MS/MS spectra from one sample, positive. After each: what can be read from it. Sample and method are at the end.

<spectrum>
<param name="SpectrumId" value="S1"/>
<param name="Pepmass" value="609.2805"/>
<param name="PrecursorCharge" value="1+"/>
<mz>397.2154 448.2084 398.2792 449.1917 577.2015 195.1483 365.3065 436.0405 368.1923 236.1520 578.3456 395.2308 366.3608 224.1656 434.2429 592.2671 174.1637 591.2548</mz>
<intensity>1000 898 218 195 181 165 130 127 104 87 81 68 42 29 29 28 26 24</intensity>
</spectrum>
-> Tentatively Reserpine, COC(=O)C1C2CC3c4[nH]c5cc(OC)ccc5c4CCN3CC2CC(OC(=O)c2cc(OC)c(OC)c(OC)c2)C1OC (C33H40N2O9, [M+H]+). Estimated probability 0.56. Retention 98 s. Energy setting: 35.
Possible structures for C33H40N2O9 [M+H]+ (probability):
- Reserpine, COC(=O)C1C2CC3c4[nH]c5cc(OC)ccc5c4CCN3CC2CC(OC(=O)c2cc(OC)c(OC)c(OC)c2)C1OC: 0.56
- Methoserpidine, COC(=O)C1C2CC3c4[nH]c5ccc(OC)cc5c4CCN3CC2CC(OC(=O)c2cc(OC)c(OC)c(OC)c2)C1OC: 0.07
- not listed: 0.37
Peak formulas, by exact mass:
- 368.1923 C15H30NO9+
- 195.1483 C11H19N2O+

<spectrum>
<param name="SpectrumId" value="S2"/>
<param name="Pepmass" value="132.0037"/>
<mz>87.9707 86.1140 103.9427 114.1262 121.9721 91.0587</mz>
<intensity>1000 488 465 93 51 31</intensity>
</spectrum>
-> Reads as inorganic or metal-containing ion. Estimated probability 0.80. Retention 98 s. Energy setting: 35.

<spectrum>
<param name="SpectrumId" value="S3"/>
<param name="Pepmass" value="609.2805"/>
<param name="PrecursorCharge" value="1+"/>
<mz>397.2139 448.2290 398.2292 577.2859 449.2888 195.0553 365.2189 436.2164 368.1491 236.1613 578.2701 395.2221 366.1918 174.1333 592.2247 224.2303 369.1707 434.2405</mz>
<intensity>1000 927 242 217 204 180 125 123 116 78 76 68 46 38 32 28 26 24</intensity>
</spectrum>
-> Tentatively Reserpine, COC(=O)C1C2CC3c4[nH]c5cc(OC)ccc5c4CCN3CC2CC(OC(=O)c2cc(OC)c(OC)c(OC)c2)C1OC (C33H40N2O9, [M+H]+). Class: Corynanthean-type alkaloids. Estimated probability 0.56. Retention 100 s. Energy setting: 35.
Possible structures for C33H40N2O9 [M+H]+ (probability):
- Reserpine, COC(=O)C1C2CC3c4[nH]c5cc(OC)ccc5c4CCN3CC2CC(OC(=O)c2cc(OC)c(OC)c(OC)c2)C1OC: 0.56
- Methoserpidine, COC(=O)C1C2CC3c4[nH]c5ccc(OC)cc5c4CCN3CC2CC(OC(=O)c2cc(OC)c(OC)c(OC)c2)C1OC: 0.06
- not listed: 0.38
Peak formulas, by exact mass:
- 395.2221 C25H31O4+
- 368.1491 C21H22NO5+
- 366.1918 C19H28NO6+
- 195.0553 C12H7N2O+

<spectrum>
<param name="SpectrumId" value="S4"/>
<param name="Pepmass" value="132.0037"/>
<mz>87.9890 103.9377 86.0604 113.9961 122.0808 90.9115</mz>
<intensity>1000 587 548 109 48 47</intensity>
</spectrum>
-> Reads as inorganic or metal-containing ion. This scan alone may not settle the call. Estimated probability 0.78. Retention 100 s. Energy setting: 35.

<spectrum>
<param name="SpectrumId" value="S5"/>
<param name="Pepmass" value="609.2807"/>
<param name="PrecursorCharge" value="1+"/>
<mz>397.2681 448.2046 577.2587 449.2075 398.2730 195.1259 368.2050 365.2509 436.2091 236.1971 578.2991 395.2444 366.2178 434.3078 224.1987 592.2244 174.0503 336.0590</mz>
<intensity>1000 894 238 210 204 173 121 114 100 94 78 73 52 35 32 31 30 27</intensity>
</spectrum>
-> Best ion formula, uncertain: C33H41N2O9+. This scan alone may not settle the call. Retention 101 s. Energy setting: 35.

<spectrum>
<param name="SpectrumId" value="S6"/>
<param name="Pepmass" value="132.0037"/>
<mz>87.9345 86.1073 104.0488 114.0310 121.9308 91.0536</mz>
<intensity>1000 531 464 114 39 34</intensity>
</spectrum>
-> Reads as inorganic or metal-containing ion. This scan alone may not settle the call. Estimated probability 0.78. Retention 102 s. Energy setting: 35.

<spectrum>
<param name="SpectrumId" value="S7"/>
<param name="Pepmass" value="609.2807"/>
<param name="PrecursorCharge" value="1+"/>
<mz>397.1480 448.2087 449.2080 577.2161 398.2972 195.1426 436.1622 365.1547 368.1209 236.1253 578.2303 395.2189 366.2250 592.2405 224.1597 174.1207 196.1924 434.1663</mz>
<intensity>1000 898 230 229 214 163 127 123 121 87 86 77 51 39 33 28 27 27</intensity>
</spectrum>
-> Tentatively Reserpine, COC(=O)C1C2CC3c4[nH]c5cc(OC)ccc5c4CCN3CC2CC(OC(=O)c2cc(OC)c(OC)c(OC)c2)C1OC (C33H40N2O9, [M+H]+). This scan alone may not settle the call. Estimated probability 0.52. Retention 103 s. Energy setting: 35.
Possible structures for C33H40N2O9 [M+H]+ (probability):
- Reserpine, COC(=O)C1C2CC3c4[nH]c5cc(OC)ccc5c4CCN3CC2CC(OC(=O)c2cc(OC)c(OC)c(OC)c2)C1OC: 0.52
- Methoserpidine, COC(=O)C1C2CC3c4[nH]c5ccc(OC)cc5c4CCN3CC2CC(OC(=O)c2cc(OC)c(OC)c(OC)c2)C1OC: 0.21
- not listed: 0.27
Peak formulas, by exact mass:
- 436.1622 C21H26NO9+
- 397.1480 C19H25O9+
- 365.1547 C14H25N2O9+

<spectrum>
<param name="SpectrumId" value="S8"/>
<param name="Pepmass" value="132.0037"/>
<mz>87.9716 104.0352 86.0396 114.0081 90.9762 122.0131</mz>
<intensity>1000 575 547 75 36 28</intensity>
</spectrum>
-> Reads as inorganic or metal-containing ion. This scan alone may not settle the call. Estimated probability 0.78. Retention 104 s. Energy setting: 35.

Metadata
Species named by the depositors: Cucurbita maxima
Instrument: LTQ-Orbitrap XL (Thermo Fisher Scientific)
Sample metadata: treatment: boiled; isolate: KDRI2022_SE67_CM0001; tissue: fruit; organism: Cucurbita maxima
Dataset: LC-MS analysis of boiled squash
Accession: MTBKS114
